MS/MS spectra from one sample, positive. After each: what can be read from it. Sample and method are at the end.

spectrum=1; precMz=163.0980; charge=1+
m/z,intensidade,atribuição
83.0243,100,
124.0876,92,C6H10N3+ (loss of C2HN)
125.0825,50,C5H9N4+ (loss of C3H2)
148.0874,30,
124.0510,28,
122.0715,25,C6H8N3+ (loss of C2H3N)
83.0606,19,C4H7N2+ (loss of C4H4N2)
107.0605,14,C6H7N2+ (loss of C2H4N2)
149.0824,12,C7H9N4+ (loss of CH2)
81.0450,9,C4H5N2+ (loss of C4H6N2)
123.0921,8,C7H11N2+ (loss of CN2)
56.0500,7,C3H6N+
123.0793,6,
97.0761,6,C5H9N2+ (loss of C3H2N2)
138.1031,6,
82.0528,6,
54.0343,6,C3H4N+
98.0714,5,C4H8N3+ (loss of C4H3N)
123.0670,5,C5H7N4+ (loss of C3H4)
111.0793,5,
111.0919,4,
109.0761,4,
Annotation: Composition C8H11N4+; not identified further. Confidence 0.98. Elutes at 9.3 min.

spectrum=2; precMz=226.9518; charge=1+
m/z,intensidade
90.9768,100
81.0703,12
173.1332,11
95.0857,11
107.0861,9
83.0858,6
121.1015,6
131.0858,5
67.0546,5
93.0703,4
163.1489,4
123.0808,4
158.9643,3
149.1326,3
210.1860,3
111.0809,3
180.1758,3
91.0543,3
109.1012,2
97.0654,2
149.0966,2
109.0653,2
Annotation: Probably not a sample metabolite as such: salt cluster ion, C3HO4F3Na3+. Confidence 0.97. Elutes at 7.4 min.

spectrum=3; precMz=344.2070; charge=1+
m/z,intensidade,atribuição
163.0757,100,C10H11O2+
105.0338,81,C7H5O+
164.0789,29,
135.0809,20,C9H11O+
106.0372,18,
99.0445,11,C5H7O2+
74.0968,11,
123.0419,10,
115.0761,9,C6H11O2+
69.0341,9,C4H5O+
169.0859,8,C9H13O3+
165.0760,7,C6H13O5+
95.0494,6,C6H7O+
137.0587,6,
89.0597,6,C4H9O2+
97.0654,6,C6H9O+
82.9874,5,
Annotation: Ion C17H30NO6+, likely [M+NH4]+ of C17H26O6; structure open. Confidence 0.85. Elutes at 2.9 min.

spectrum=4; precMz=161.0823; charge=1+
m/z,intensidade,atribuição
123.0794,100,
82.0528,87,
122.0717,62,C6H8N3+ (loss of C2HN)
81.0450,58,C4H5N2+ (loss of C4H4N2)
54.0344,43,C3H4N+
121.0639,43,C6H7N3+•
140.0822,23,
136.0874,11,
161.0827,10,C8H9N4+ precursor
120.0561,8,C6H6N3+ (loss of C2H3N)
80.0372,7,
105.0336,6,
79.0292,4,C4H3N2+ (loss of C4H6N2)
98.0713,3,
95.0606,3,
134.0716,2,
139.0746,2,
146.0713,2,
93.0451,2,
99.0554,2,
135.0676,1,
135.0924,1,
Annotation: Composition C8H9N4+; not identified further. Confidence 0.94. Elutes at 10.1 min.

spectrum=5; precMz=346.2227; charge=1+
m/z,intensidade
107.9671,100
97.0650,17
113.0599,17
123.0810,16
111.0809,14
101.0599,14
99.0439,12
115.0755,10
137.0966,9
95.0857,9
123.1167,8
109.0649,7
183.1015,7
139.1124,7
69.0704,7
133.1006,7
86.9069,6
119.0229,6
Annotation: Tentative composition C17H32NO6+. Another ion of the same compound would help confirm this. Much of the strong signal is not assigned to this ion. Elutes at 7.1 min.

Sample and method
MS platform: Q Exactive
Study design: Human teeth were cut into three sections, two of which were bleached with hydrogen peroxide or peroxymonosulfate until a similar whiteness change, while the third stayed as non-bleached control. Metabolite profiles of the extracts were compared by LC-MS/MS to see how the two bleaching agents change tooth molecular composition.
Run details: run type: blank; method: C18 LC-MS/MS positive mode DDA, Q Exactive
Project: phase 3 300 human teeth samples
Keywords: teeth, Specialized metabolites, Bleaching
